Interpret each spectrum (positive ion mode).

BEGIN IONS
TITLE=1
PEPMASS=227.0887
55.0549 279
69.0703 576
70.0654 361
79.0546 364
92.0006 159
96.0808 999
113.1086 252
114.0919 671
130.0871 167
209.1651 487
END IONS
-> Low-mass fragments fit 96.0808 C6H10N+, 70.0654 C4H8N+, 69.0703 C5H9+. Formula: undetermined. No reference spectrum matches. The spectrum may be mixed. It comes off at 1.4 min. CE 53.

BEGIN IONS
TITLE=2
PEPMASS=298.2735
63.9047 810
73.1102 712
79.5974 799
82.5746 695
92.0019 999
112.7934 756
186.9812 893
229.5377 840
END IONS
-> Best ion formula, uncertain: C18H36NO2+. Much of the strong signal is not assigned to this ion. It comes off at 0.7 min. CE 53.

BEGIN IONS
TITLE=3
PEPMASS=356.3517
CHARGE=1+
57.0704 98 C4H9+
70.0652 115 C4H8N+
72.0809 884 C4H10N+
90.0917 185 C4H12NO+
139.0813 100
162.9215 114
187.1891 112
223.7480 115
245.9370 108
311.2966 204
356.3519 999 C22H46NO2+ precursor
END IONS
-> Ion C22H46NO2+, likely [M+H]+ of C22H45NO2; structure open. Likely class: Fatty Acyls. This scan alone may not settle the call. It comes off at 0.3 min. CE 53.
Ranked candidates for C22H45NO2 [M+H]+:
- 2-(dimethylamino)ethyl octadecanoate, CCCCCCCCCCCCCCCCCC(=O)OCCN(C)C: 0.15
- none of these: 0.85

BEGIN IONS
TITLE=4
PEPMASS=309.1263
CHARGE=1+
55.0546 79 C4H7+
58.0655 440 C3H8N+
58.9953 236 C2H3S+
65.0388 192 C5H5+
68.0497 68 C4H6N+
82.0652 156 C5H8N+
83.0730 56
91.0542 53 C7H7+
99.0264 999 C5H7S+
103.0543 171 C8H7+
116.0530 142 C5H10NS+
120.0809 489 C8H10N+
206.0634 53 C11H12NOS+
309.1267 925 C15H21N2O3S+ precursor
END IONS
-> Ion C15H21N2O3S+, likely [M+H]+ of C15H20N2O3S; structure open. Likely class: Carboxylic acids and derivatives. It comes off at 1.3 min. CE 53.
Ranked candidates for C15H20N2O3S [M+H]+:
- CC1(C)NC(C(=O)NC(Cc2ccccc2)C(=O)O)CS1 (in silico): 0.20
- none of these: 0.80

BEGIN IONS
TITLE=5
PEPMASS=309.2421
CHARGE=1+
53.0389 323 C4H5+
55.0546 336 C4H7+
65.0388 136 C5H5+
67.0544 469 C5H7+
69.0700 194 C5H9+
71.0854 94 C5H11+
79.0543 314 C6H7+
81.0336 306 C5H5O+
81.0699 297 C6H9+
83.0492 121 C5H7O+
91.0544 227 C7H7+
92.0049 282
93.0699 204 C7H9+
95.0492 212 C6H7O+
95.0857 196 C7H11+
105.0699 146 C8H9+
107.0858 200 C8H11+
109.0650 104 C7H9O+
119.0853 121 C9H11+
136.0627 81
151.1113 95 C10H15O+
185.0214 69
203.1279 78
277.2164 999 C18H29O2+ loss of CH4O
299.1925 78
309.2426 273 C19H33O3+ precursor
END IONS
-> Ion formula C19H33O3+; adduct and structure open. This scan alone may not settle the call. It comes off at 0.9 min. CE 53.

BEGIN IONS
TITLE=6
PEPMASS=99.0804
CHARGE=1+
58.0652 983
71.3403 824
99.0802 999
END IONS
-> Best ion formula, uncertain: C6H11O+. This scan alone may not settle the call. Much of the strong signal is not assigned to this ion. It comes off at 1.0 min. CE 53.

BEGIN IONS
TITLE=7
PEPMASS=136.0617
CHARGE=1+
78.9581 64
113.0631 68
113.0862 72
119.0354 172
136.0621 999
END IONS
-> Ion formula C5H6N5+; adduct and structure open. It comes off at 0.2 min. CE 53.

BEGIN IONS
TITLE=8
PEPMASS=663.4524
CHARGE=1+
57.0701 391 C4H9+
64.9590 154
89.0387 179 C7H5+
91.0542 310 C7H7+
92.0054 550
95.0491 257 C6H7O+
231.7864 191
327.0782 771 C18H16O4P+
383.1432 291
537.9835 194
552.0923 237
663.4575 999 C42H64O4P+ precursor
END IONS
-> Ion C42H64O4P+, likely [M+H]+ of C42H63O4P; structure open. Likely class: Organic phosphoric acids and derivatives. This scan alone may not settle the call. It comes off at 0.9 min. CE 53.
Ranked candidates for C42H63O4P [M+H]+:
- Tris(2,4-di-tert-butylphenyl)phosphate, CC(C)(C)c1ccc(OP(=O)(Oc2ccc(C(C)(C)C)cc2C(C)(C)C)Oc2ccc(C(C)(C)C)cc2C(C)(C)C)c(C(C)(C)C)c1: 0.20
- tris(3,4-ditert-butylphenyl) phosphate, CC(C)(C)c1ccc(OP(=O)(Oc2ccc(C(C)(C)C)c(C(C)(C)C)c2)Oc2ccc(C(C)(C)C)c(C(C)(C)C)c2)cc1C(C)(C)C: 0.03
- tris[4-(2,4,4-trimethylpentan-2-yl)phenyl] phosphate, CC(C)(C)CC(C)(C)c1ccc(OP(=O)(Oc2ccc(C(C)(C)CC(C)(C)C)cc2)Oc2ccc(C(C)(C)CC(C)(C)C)cc2)cc1: 0.03
- none of these: 0.74

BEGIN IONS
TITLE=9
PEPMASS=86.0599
58.0655 289 C3H8N+ loss of CO
77.9968 44
86.0601 999 C4H8NO+ precursor
END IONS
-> Ion C4H8NO+, likely [M+H]+ of C4H7NO; structure open. This scan alone may not settle the call. It comes off at 0.2 min. CE 53.

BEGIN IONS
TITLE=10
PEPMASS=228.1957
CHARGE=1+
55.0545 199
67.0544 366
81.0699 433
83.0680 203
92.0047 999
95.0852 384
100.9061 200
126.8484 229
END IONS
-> Ion formula C13H26NO2+; adduct and structure open. Much of the strong signal is not assigned to this ion. It comes off at 1.0 min. CE 53.

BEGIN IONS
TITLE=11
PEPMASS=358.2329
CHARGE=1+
58.0655 51 C3H8N+
86.0603 58 C4H8NO+
86.0965 999 C5H12N+
99.0267 68
227.1393 289 C11H19N2O3+
243.1160 45
245.1862 171 C12H25N2O3+
END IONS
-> Ion C17H32N3O5+, likely [M+H]+ of C17H31N3O5; structure open. It comes off at 1.4 min. CE 53.

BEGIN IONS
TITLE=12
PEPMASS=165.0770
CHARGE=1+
53.8937 27
55.0295 30 C2H3N2+
62.0242 29
68.9004 38
69.0452 59 C3H5N2+ loss of C4H4N2O
77.0916 102
81.0449 43 C4H5N2+ loss of C3H4N2O
81.1033 28
108.0559 64 C5H6N3+ loss of C2H3NO
124.0512 92 C5H6N3O+ loss of C2H3N
126.0677 33
165.0773 999 C7H9N4O+ precursor
END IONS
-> Ion formula C7H9N4O+; adduct and structure open. This scan alone may not settle the call. It comes off at 0.1 min. CE 53.

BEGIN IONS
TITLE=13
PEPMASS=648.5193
53.0389 62 C4H5+
55.0545 246 C4H7+
56.0498 120
65.0388 69 C5H5+
67.0418 120
67.0544 329 C5H7+
69.0700 89 C5H9+
70.0682 60
79.0543 242 C6H7+
80.0495 101
81.0573 152
81.0699 274 C6H9+
82.0652 553
91.0544 154 C7H7+
92.0046 161
93.0699 143 C7H9+
94.0652 108
95.0494 100 C6H7O+
95.0732 63
95.0855 111 C7H11+
96.0808 58
105.0695 76 C8H9+
262.2537 140 C18H32N+
264.2687 519 C18H34N+
337.2727 55
351.2512 52
613.4808 132
630.6182 999
END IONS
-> Ion formula C39H70NO6+; adduct and structure open. This scan alone may not settle the call. The spectrum may be mixed. It comes off at 0.9 min. CE 53.

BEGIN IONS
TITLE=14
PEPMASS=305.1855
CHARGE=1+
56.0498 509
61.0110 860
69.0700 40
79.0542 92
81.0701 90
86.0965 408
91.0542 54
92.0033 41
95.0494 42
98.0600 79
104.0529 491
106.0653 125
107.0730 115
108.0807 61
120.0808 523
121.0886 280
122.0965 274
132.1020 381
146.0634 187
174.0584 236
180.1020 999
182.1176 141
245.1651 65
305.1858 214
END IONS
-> Low-mass fragments fit 132.1020 C6H14NO2+, 122.0965 C8H12N+, 120.0808 C8H10N+, 108.0807 C7H10N+, 106.0653 C7H8N+, 98.0600 C5H8NO+, 91.0542 C7H7+, 86.0965 C5H12N+, 81.0701 C6H9+, 79.0542 C6H7+, 56.0498 C3H6N+. Formula: undetermined. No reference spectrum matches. It comes off at 1.3 min. CE 53.

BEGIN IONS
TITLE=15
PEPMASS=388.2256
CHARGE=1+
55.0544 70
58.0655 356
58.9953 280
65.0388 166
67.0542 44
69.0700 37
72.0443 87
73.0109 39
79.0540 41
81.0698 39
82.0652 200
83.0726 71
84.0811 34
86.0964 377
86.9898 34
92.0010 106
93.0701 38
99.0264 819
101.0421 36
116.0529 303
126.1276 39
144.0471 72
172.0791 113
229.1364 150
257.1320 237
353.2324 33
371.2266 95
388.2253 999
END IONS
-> Low-mass fragments fit 86.0964 C5H12N+, 82.0652 C5H8N+, 79.0540 C6H7+, 72.0443 C3H6NO+, 67.0542 C5H7+, 65.0388 C5H5+, 58.0655 C3H8N+, 55.0544 C4H7+. Tentative formulas, best first: C18H34N3O4S+, score 0.08. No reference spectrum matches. It comes off at 1.3 min. CE 53.

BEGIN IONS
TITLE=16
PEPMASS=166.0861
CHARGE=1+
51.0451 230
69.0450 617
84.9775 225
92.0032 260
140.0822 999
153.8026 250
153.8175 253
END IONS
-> Best ion formula, uncertain: C9H12NO2+. This scan alone may not settle the call. Much of the strong signal is not assigned to this ion. It comes off at 0.7 min. CE 53.

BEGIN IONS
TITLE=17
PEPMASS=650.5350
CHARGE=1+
53.0026 76 C3HO+
53.0390 120 C4H5+
55.0546 437 C4H7+
57.0339 100 C3H5O+
65.0388 112 C5H5+
67.0544 958 C5H7+
69.0700 211 C5H9+
71.0856 90 C5H11+
79.0543 526 C6H7+
81.0700 674 C6H9+
83.0855 107 C6H11+
91.0543 493 C7H7+
92.0031 87
93.0699 325 C7H9+
95.0493 250 C6H7O+
95.0856 358 C7H11+
105.0448 67
105.0700 200 C8H9+
107.0857 107 C8H11+
109.1012 120 C8H13+
117.0698 62 C9H9+
119.0858 104 C9H11+
121.1011 74 C9H13+
337.2736 414 C21H37O3+
353.2686 340 C21H37O4+
615.4982 999 C39H67O5+ loss of H2O + NH3
633.5094 161 C39H69O6+ loss of NH3
650.5343 106 C39H72NO6+ precursor
END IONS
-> Ion C39H72NO6+, likely [M+NH4]+ of C39H68O6; structure open. Likely class: Glycerolipids. It comes off at 0.9 min. CE 53.

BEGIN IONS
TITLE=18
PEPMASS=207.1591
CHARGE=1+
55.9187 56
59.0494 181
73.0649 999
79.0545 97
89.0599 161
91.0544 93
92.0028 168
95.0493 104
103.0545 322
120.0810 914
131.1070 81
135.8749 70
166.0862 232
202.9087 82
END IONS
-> Low-mass fragments fit 131.1070 C7H15O2+, 120.0810 C8H10N+, 89.0599 C4H9O2+, 73.0649 C4H9O+, 59.0494 C3H7O+. Formula: undetermined. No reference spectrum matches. It comes off at 1.0 min. CE 53.

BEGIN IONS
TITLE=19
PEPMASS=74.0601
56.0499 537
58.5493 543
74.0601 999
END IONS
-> Ion formula C3H8NO+; adduct and structure open. This scan alone may not settle the call. It comes off at 1.1 min. CE 53.

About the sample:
Source: Mus musculus
Acquired on: Thermo Q Exactive Orbitrap
Preparation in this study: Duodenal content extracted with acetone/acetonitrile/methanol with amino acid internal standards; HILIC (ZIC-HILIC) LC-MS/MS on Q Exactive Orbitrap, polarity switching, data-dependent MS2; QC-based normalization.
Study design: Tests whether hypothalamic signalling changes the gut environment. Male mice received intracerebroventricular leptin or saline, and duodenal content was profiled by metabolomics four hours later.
Material: duodenum intestinal content
Treatment: vehicle (saline)
Time: 4 h after injection
Run details: sample source: Intestinal content
Dataset: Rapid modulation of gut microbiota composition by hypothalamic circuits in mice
